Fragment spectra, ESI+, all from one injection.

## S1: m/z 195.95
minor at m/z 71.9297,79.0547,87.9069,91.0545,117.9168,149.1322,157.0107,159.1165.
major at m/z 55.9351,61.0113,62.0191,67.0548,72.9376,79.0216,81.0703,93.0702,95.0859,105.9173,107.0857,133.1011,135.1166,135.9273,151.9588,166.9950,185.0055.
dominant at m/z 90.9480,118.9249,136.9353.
Likely iron adduct ion: FeC4H4N4S+. This scan alone may not settle the call. Eluted at 3.3 min.

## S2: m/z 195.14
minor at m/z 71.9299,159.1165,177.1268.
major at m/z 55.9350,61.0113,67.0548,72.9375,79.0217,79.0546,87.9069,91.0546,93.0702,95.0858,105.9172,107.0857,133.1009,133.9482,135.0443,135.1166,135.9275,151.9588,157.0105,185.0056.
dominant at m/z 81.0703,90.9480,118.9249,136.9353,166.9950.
Small ions: 107.0857 C8H11+, 95.0858 C7H11+, 93.0702 C7H9+, 91.0546 C7H7+, 81.0703 C6H9+, 79.0546 C6H7+, 67.0548 C5H7+. Possible markers: 91.0546 (benzyl or tropylium). No confident formula. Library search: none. Eluted at 3.3 min.

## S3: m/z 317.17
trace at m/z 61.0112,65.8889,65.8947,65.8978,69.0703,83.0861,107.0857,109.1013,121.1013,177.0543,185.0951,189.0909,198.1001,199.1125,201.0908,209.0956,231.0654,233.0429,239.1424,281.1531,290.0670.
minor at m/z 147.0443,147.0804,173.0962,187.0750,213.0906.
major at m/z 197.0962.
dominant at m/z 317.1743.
Small ions: 109.1013 C8H13+, 107.0857 C8H11+, 83.0861 C6H11+, 69.0703 C5H9+. No confident formula. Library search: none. Eluted at 3.3 min.

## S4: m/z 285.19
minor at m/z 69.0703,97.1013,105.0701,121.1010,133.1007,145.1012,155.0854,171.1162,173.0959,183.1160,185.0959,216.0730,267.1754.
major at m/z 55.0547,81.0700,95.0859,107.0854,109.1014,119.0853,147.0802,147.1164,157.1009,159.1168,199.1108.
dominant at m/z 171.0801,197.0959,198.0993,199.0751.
Small ions: 109.1014 C8H13+, 107.0854 C8H11+, 97.1013 C7H13+, 95.0859 C7H11+, 81.0700 C6H9+, 69.0703 C5H9+, 55.0547 C4H7+. No confident formula. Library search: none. Eluted at 3.3 min.

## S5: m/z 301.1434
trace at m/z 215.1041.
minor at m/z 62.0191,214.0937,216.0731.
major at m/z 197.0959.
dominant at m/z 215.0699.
No confident formula. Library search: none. Eluted at 3.3 min.

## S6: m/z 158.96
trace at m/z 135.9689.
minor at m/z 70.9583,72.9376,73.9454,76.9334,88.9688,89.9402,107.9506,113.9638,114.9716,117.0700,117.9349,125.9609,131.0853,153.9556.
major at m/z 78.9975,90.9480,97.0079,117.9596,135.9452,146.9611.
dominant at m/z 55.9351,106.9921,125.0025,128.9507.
Reads as inorganic or metal-containing ion. Eluted at 3.3 min.

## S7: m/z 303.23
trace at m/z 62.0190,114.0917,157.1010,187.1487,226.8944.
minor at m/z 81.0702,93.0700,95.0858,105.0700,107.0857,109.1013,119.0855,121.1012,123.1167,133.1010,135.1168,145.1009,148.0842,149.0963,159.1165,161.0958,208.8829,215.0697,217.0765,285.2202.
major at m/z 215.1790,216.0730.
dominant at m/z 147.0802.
Small ions: 147.0802 C10H11O+, 145.1009 C11H13+, 119.0855 C9H11+, 109.1013 C8H13+, 107.0857 C8H11+, 95.0858 C7H11+, 93.0700 C7H9+, 81.0702 C6H9+. No confident formula. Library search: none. Eluted at 3.3 min.

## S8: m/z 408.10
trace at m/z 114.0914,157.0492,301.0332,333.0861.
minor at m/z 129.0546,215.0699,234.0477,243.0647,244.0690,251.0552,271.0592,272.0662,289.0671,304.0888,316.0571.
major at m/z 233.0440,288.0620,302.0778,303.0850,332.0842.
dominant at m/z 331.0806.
Small ions: 129.0546 C6H9O3+. No confident formula. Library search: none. Eluted at 3.4 min.

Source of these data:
Source: Euphorbiaceae
Mass spectrometer: Q-Exactive Plus
Preparation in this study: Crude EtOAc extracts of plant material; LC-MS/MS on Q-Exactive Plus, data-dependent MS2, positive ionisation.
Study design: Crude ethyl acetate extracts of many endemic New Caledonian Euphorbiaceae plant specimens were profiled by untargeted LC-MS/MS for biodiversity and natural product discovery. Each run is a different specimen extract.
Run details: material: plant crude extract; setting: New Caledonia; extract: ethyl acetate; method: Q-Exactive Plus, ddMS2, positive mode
Project: New Caledonian Euphorbiaceae part2
